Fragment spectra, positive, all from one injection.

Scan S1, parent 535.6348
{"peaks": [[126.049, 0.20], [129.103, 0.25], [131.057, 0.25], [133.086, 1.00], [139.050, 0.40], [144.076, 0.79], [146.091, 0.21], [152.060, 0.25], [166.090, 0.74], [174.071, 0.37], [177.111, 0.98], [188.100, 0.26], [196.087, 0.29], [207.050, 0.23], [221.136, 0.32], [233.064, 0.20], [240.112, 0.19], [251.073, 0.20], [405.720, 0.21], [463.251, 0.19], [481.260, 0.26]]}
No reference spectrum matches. No formula scored well. Small ions: 146.091 C5H12N3O2+, 144.076 C5H10N3O2+, 129.103 C6H13N2O+. Retention time: 5.3 min.

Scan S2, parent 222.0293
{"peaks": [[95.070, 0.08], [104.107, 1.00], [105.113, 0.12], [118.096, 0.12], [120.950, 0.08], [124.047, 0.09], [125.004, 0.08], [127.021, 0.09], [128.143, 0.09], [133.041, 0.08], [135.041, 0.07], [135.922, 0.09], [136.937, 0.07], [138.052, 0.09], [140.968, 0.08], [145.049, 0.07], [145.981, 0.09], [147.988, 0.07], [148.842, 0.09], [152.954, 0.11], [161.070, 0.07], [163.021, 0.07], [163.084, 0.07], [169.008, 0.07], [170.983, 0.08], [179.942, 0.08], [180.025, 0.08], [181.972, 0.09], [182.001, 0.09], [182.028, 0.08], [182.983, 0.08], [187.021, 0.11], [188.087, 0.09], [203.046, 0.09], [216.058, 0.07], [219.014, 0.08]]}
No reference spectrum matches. No formula scored well. Retention time: 0.3 min.

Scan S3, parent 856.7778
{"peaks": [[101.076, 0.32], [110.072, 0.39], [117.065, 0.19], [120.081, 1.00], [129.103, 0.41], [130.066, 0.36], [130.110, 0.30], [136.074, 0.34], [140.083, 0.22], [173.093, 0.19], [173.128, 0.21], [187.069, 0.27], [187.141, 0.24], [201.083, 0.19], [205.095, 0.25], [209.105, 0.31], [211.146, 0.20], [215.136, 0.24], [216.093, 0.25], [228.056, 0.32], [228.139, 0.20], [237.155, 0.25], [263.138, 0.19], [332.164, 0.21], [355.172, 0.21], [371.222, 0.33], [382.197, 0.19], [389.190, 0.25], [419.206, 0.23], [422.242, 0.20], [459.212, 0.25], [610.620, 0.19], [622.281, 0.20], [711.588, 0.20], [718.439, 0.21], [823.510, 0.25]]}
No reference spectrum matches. No formula scored well. Small ions: 130.066 C9H8N+, 129.103 C6H13N2O+, 120.081 C8H10N+. Possible markers: 130.066 (indole methylene), 120.081 (phenylalanine immonium). Retention time: 7.0 min.

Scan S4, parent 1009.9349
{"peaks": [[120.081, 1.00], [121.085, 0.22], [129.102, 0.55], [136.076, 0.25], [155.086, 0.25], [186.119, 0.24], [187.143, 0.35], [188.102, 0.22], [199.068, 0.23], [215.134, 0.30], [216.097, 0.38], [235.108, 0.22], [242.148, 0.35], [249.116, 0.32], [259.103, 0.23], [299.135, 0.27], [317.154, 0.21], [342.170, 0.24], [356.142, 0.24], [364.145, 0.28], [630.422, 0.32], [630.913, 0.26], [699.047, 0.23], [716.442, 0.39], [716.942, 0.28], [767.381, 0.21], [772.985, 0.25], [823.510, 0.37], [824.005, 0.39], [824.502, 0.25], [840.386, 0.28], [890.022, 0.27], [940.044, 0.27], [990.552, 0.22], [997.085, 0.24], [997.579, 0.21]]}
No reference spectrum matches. No formula scored well. Small ions: 155.086 C12H11+, 120.081 C8H10N+. Possible markers: 120.081 (phenylalanine immonium). Retention time: 7.0 min.

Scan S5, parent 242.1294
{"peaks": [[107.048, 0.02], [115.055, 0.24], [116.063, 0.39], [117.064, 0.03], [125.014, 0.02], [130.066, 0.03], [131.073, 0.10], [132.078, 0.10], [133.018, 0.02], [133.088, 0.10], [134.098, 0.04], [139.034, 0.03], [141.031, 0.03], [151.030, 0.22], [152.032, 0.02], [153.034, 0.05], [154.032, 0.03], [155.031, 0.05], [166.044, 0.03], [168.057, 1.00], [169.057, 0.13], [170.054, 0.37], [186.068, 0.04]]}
Likely threo-Dihydrobupropion, CC(NC(C)(C)C)C(O)c1cccc(Cl)c1 (C13H20ClNO, [M+H]+). (p = 0.83). Retention time: 4.2 min.
Chance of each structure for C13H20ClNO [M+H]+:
  83% threo-Dihydrobupropion, CC(NC(C)(C)C)C(O)c1cccc(Cl)c1
  17% none of these
Peak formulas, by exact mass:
  115.055 C9H7+
  168.057 C9H11ClN+

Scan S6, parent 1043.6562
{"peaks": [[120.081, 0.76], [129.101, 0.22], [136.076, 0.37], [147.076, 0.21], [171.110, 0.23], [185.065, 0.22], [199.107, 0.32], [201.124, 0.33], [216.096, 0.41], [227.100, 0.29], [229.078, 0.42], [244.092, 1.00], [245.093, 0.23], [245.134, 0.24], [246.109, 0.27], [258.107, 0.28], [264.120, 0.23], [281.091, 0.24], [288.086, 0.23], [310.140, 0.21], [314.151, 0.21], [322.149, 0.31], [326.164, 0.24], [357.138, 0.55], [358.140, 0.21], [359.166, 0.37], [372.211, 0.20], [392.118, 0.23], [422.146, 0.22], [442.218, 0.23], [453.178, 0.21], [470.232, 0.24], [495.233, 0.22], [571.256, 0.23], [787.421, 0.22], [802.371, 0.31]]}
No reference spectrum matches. No formula scored well. Small ions: 136.076 C8H10NO+, 120.081 C8H10N+. Possible markers: 136.076 (tyrosine immonium), 120.081 (phenylalanine immonium). Retention time: 7.1 min.

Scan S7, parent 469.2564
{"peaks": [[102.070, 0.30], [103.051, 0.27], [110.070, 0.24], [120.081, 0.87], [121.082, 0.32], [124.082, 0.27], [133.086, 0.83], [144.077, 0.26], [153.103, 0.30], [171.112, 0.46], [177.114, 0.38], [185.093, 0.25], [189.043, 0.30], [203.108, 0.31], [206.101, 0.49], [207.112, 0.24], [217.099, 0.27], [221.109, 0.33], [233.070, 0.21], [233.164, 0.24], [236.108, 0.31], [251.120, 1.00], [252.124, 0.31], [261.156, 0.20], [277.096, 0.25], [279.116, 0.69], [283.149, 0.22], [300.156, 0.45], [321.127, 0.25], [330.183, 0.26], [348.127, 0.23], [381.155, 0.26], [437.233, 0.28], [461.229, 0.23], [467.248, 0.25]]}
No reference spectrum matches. No formula scored well. Mass differences fit CH4O to 437.233. Small ions: 120.081 C8H10N+. Possible markers: 120.081 (phenylalanine immonium). Retention time: 5.2 min.

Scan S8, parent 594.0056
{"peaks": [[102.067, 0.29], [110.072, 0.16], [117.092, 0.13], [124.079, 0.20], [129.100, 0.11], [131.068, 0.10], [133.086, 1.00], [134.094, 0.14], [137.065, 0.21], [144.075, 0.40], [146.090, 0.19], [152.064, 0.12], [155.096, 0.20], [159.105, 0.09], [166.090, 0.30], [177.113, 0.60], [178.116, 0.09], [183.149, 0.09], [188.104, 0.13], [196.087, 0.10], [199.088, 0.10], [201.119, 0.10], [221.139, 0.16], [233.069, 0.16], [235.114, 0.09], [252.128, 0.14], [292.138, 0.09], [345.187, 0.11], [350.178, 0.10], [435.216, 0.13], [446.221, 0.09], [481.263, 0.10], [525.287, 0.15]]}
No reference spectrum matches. No formula scored well. Small ions: 144.075 C5H10N3O2+, 117.092 C6H13O2+. Retention time: 5.5 min.

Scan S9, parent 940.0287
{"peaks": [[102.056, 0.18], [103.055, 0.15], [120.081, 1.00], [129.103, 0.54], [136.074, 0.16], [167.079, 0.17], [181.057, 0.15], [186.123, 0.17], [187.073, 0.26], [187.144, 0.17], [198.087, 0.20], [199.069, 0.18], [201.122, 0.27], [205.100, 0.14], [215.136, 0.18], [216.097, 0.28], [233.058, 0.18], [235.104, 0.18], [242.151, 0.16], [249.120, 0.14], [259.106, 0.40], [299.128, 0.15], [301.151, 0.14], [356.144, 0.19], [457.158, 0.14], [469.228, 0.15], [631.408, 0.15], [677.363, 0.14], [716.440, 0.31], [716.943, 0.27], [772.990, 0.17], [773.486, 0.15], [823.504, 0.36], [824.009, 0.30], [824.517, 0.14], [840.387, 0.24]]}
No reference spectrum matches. No formula scored well. Small ions: 129.103 C6H13N2O+, 120.081 C8H10N+, 103.055 C8H7+, 102.056 C4H8NO2+. Possible markers: 120.081 (phenylalanine immonium). Retention time: 6.9 min.

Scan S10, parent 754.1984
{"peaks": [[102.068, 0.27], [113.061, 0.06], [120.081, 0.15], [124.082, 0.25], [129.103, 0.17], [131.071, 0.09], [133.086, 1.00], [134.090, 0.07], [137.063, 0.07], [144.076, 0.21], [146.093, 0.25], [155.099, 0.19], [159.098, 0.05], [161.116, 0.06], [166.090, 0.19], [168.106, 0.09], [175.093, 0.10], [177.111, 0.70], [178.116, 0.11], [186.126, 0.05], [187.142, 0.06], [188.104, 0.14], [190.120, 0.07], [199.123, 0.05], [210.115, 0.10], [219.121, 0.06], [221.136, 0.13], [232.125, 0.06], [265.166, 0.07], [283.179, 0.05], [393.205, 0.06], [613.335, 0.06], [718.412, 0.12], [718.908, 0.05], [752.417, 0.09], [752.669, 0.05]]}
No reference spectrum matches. No formula scored well. Small ions: 129.103 C6H13N2O+, 120.081 C8H10N+. Possible markers: 120.081 (phenylalanine immonium). Retention time: 6.1 min.

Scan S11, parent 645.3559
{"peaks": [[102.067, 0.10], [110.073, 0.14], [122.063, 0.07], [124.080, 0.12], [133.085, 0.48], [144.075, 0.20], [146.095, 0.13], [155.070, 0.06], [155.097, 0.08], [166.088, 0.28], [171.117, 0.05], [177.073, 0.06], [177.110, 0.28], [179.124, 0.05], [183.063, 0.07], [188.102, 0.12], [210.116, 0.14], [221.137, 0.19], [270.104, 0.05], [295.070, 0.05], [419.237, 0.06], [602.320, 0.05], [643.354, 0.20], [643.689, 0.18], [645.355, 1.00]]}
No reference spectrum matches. No formula scored well. Small ions: 171.117 C13H15+, 144.075 C5H10N3O2+. Retention time: 5.6 min.

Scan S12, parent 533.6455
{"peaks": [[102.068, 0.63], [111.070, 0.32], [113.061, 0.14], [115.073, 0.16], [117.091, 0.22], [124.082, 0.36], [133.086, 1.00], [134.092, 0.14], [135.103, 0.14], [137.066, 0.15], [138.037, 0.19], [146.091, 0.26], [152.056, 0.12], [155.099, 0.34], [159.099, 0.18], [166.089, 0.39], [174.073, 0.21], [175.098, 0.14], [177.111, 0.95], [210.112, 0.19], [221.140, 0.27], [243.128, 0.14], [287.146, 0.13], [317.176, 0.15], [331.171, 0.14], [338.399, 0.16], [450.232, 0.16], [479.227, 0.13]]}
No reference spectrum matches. No formula scored well. Small ions: 146.091 C5H12N3O2+, 117.091 C6H13O2+. Retention time: 5.4 min.

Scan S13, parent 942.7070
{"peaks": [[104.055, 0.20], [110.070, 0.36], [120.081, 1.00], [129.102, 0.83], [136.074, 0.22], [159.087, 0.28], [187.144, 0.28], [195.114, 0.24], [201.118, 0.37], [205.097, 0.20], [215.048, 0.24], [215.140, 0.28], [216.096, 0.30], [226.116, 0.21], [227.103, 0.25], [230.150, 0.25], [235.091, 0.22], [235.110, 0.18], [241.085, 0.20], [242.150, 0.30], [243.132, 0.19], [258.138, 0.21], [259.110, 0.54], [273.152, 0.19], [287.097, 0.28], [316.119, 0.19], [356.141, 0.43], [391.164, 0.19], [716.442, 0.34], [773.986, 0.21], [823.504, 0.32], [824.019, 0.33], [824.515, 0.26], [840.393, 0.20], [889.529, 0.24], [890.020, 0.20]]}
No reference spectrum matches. No formula scored well. Small ions: 120.081 C8H10N+. Possible markers: 120.081 (phenylalanine immonium). Retention time: 6.8 min.

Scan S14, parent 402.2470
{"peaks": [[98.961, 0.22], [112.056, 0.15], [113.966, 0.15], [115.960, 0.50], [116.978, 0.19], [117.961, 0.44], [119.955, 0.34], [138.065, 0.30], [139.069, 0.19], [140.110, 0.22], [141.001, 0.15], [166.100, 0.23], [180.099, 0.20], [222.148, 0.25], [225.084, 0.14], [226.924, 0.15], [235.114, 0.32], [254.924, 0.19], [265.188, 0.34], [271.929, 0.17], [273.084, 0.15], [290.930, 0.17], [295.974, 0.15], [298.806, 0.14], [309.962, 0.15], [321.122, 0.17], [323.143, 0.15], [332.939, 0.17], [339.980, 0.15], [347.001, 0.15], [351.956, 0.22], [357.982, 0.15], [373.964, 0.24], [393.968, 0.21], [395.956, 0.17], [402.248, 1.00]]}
Best ion formula, uncertain: C21H32N5O3+. This scan alone may not settle the call. Much of the strong signal is not assigned to this ion. Retention time: 4.4 min.

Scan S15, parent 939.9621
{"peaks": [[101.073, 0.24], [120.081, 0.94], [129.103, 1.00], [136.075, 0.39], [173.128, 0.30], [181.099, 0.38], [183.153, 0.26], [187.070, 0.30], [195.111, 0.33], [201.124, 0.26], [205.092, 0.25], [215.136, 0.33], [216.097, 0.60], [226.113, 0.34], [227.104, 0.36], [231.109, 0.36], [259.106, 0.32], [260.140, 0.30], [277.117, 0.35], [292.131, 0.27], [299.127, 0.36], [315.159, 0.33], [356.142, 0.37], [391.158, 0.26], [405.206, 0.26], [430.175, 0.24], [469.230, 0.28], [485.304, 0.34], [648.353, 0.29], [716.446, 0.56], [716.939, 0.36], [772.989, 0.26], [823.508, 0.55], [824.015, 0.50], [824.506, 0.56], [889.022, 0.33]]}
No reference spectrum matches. No formula scored well. Small ions: 129.103 C6H13N2O+, 120.081 C8H10N+. Possible markers: 120.081 (phenylalanine immonium). Retention time: 7.1 min.

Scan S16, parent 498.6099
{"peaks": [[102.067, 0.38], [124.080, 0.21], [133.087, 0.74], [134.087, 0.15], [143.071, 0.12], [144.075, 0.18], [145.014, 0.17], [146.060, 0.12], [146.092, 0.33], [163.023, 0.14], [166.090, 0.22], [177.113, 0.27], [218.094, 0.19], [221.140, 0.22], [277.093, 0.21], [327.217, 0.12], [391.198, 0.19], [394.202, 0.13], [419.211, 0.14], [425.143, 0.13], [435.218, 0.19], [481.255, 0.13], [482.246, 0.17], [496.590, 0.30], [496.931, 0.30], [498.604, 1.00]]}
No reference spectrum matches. No formula scored well. Small ions: 145.014 C5H5O5+, 144.075 C5H10N3O2+. Retention time: 5.3 min.

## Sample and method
Sample origin: Homo sapiens
Instrument: maXis
Study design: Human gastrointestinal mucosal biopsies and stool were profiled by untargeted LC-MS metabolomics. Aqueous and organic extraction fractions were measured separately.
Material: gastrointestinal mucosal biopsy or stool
Method: aqueous extract, maXis
Data set: Human dataset
Repository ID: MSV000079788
